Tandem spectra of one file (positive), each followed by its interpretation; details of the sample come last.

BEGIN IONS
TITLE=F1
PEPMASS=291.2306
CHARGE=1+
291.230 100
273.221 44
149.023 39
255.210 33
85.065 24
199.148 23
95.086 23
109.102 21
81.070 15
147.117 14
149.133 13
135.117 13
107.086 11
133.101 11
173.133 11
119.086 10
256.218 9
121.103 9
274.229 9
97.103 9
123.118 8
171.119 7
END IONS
Mass differences fit H2O to 273.221, 2 H2O to 255.210. By mass alone: 173.133 C13H17+, 149.133 C11H17+, 147.117 C11H15+, 135.117 C10H15+, 133.101 C10H13+, 119.086 C9H11+, 109.102 C8H13+, 107.086 C8H11+, 95.086 C7H11+, 85.065 C5H9O+, 81.070 C6H9+. Elutes at 330 s.

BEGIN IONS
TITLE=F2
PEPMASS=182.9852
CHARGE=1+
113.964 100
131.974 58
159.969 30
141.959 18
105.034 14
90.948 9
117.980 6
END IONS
Reads as inorganic or metal-containing ion. (p = 0.80). Elutes at 331 s.

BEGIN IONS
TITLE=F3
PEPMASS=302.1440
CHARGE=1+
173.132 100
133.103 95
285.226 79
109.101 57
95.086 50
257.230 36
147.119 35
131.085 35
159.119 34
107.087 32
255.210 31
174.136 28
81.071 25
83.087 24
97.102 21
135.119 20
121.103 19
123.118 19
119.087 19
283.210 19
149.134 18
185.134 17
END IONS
Ion formula probably C16H22NaO4+. The selected precursor is its M+1 isotope peak. Elutes at 329 s.

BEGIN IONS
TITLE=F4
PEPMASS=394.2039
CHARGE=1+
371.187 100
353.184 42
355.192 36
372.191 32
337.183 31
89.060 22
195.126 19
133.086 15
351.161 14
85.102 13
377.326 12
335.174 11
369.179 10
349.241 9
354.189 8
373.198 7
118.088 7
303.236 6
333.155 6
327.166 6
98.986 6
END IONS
By mass alone: 133.086 C6H13O3+, 89.060 C4H9O2+, 85.102 C6H13+. Possible markers: 89.060 (polyethylene glycol unit). Elutes at 333 s.

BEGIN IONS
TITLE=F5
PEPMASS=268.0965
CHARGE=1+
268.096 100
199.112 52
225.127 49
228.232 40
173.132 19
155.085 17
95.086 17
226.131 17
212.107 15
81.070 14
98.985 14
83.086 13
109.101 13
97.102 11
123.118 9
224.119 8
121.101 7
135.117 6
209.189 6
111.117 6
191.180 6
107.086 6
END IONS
Ion formula probably C16H14NO3+. The call may need more than this one scan. Elutes at 327 s.

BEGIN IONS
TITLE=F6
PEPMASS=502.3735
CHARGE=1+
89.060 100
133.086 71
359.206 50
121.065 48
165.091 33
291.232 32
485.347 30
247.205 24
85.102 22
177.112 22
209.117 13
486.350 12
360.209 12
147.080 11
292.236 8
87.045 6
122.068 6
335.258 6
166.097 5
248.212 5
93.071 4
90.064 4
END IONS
Tentatively CCCCCCCCCc1ccc(OCCOCCOCCOCCOCCOCCO)cc1 or a related isomer (C27H48O7, [M+NH4]+). Likely class: Benzene and substituted derivatives. (p = 0.51). Elutes at 327 s.
Chance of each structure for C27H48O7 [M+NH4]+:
CCCCCCC(C)(C)c1ccc(OCCOCCOCCOCCOCCOCCO)cc1: 0.21
CCCCCCCCCc1ccc(OCCOCCOCCOCCOCCOCCO)cc1: 0.14
not listed: 0.65
Assigned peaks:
485.347: C27H49O7+ (NH3 lost)
359.206: C18H31O7+ (C9H21N lost)
209.117: C12H17O3+
165.091: C10H13O2+
147.080: C10H11O+
121.065: C8H9O+
87.045: C4H7O2+
85.102: C6H13+

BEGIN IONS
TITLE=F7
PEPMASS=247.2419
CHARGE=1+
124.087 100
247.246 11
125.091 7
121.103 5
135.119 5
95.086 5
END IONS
Ion formula C18H31+; adduct and structure open. A better scan would help confirm this. Much of the strong signal is not assigned to this ion. Elutes at 331 s.

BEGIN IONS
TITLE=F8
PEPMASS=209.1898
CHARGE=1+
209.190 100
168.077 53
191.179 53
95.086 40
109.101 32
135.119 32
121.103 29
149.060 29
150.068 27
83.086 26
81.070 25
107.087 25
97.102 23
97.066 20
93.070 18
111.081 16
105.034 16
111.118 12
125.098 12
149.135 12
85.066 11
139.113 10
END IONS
Ion formula C14H25O+; adduct and structure open. A better scan would help confirm this. Elutes at 329 s.

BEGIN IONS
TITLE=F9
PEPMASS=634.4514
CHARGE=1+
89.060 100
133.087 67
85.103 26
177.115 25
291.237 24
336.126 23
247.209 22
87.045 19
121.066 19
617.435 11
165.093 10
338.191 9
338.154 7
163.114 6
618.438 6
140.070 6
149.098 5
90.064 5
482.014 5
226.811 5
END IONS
Ion formula C33H64NO10+; adduct and structure open. A better scan would help confirm this. Elutes at 327 s.

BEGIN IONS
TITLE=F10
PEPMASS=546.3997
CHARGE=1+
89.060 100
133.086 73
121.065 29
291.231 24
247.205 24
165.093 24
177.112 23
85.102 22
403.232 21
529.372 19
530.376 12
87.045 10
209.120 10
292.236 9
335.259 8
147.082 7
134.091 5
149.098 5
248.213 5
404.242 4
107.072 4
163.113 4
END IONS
Tentatively CCCCCCCCCc1ccc(OCCOCCOCCOCCOCCOCCOCCO)cc1 or a related isomer (C29H52O8, [M+NH4]+). Likely class: Benzene and substituted derivatives. (p = 0.52). Elutes at 328 s.
Chance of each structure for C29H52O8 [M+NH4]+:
CCCCCCCCCc1ccc(OCCOCCOCCOCCOCCOCCOCCO)cc1: 0.22
CCCCCCC(C)(C)c1ccc(OCCOCCOCCOCCOCCOCCOCCO)cc1: 0.18
not listed: 0.60
Assigned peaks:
291.231: C19H31O2+
209.120: C15H15N+•
163.113: C11H15O+
121.065: C8H9O+
85.102: C6H13+

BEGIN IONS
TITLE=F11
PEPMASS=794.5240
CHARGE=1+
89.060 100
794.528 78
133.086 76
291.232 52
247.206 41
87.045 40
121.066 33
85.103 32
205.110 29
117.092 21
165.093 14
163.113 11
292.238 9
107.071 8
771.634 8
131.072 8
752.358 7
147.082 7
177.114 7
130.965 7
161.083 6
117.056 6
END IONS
By mass alone: 161.083 C8H9N4+, 133.086 C6H13O3+, 89.060 C4H9O2+. Possible markers: 133.086 (polyethylene glycol unit), 89.060 (polyethylene glycol unit). Elutes at 332 s.

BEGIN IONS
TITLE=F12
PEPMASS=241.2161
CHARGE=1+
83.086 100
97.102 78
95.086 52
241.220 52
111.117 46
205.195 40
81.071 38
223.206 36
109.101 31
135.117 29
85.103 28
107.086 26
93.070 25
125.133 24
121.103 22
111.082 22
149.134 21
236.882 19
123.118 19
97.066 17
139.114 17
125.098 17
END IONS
Mass differences fit H2O to 223.206, 2 H2O to 205.195. Tentative formulas, best first: C15H29O2+ (score 0.91, explains 58%). Assuming C15H29O2+: fragment formulas: 223.206 C15H27O+, 205.195 C15H25+, 125.133 C9H17+, 111.117 C8H15+, 109.101 C8H13+, 107.086 C8H11+, 97.102 C7H13+, 95.086 C7H11+, 93.070 C7H9+, 83.086 C6H11+. Elutes at 331 s.

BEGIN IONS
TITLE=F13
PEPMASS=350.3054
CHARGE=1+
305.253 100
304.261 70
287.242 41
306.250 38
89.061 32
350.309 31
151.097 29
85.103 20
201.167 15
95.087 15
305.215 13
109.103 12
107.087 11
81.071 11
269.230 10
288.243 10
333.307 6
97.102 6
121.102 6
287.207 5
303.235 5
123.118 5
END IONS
Ion formula C22H40NO2+; adduct and structure open. A better scan would help confirm this. Elutes at 333 s.

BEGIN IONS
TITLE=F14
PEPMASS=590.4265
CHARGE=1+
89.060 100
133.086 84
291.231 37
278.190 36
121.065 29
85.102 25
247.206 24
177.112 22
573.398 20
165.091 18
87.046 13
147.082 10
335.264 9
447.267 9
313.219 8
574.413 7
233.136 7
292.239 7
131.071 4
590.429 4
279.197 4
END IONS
Tentatively CCCCCCCCCc1ccc(OCCOCCOCCOCCOCCOCCOCCOCCO)cc1 or a related isomer (C31H56O9, [M+NH4]+). Likely class: Phenol ethers. (p = 0.52). Elutes at 327 s.
Chance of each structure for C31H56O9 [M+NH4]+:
CCCCCCCCCc1ccc(OCCOCCOCCOCCOCCOCCOCCOCCO)cc1: 0.30
CCCCCCC(C)(C)c1ccc(OCCOCCOCCOCCOCCOCCOCCOCCO)cc1: 0.20
not listed: 0.50
Assigned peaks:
590.429: C31H60NO9+ (precursor)
291.231: C19H31O2+
247.206: C17H27O+
165.091: C10H13O2+
131.071: C6H11O3+
121.065: C8H9O+
85.102: C6H13+

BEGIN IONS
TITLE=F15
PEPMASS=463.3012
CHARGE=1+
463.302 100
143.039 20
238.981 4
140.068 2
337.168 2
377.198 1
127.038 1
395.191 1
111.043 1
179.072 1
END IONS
Ion formula C25H44NaO6+; adduct and structure open. Another ion of the same compound would help confirm this. Elutes at 328 s.

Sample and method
MS platform: Orbitrap (Q-Exactive)
Study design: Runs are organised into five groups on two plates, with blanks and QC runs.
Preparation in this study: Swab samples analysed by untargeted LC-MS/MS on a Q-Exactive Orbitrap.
Run type: pooled QC
